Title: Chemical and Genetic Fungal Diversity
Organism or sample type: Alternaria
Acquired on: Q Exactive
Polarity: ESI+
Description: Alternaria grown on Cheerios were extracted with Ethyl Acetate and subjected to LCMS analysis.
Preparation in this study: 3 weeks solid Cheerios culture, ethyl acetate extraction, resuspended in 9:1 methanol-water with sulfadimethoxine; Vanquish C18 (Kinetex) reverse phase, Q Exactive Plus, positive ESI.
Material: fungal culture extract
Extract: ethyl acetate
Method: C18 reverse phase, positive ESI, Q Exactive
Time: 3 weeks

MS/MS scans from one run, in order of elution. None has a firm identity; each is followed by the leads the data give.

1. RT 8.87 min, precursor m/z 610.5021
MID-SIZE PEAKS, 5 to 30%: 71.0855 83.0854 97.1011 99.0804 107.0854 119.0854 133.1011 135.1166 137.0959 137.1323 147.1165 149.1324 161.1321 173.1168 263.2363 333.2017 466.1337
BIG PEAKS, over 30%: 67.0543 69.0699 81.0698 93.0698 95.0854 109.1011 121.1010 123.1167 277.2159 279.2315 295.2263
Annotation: Best ion formula, uncertain: C36H68NO6+. This ion alone may not settle the call.

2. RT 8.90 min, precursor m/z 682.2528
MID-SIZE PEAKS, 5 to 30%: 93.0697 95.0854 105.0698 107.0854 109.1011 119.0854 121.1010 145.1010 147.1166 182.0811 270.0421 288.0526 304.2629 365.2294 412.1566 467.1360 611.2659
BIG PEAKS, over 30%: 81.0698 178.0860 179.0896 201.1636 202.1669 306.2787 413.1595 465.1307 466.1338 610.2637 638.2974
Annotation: By mass alone: 145.1010 C11H13+, 107.0854 C8H11+, 105.0698 C8H9+, 95.0854 C7H11+, 81.0698 C6H9+. No confident formula. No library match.

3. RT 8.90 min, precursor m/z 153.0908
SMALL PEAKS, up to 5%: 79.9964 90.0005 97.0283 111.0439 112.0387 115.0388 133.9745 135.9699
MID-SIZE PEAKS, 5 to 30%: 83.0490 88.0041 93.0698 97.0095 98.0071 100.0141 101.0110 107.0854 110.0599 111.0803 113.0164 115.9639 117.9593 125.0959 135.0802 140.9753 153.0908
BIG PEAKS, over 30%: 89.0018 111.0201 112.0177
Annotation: Precursor loses H2O to 135.0802, C2H2O to 111.0803. The ion is C9H13O2+. This scan alone may not settle the call. Some main peaks are unassigned, so the spectrum may be mixed.
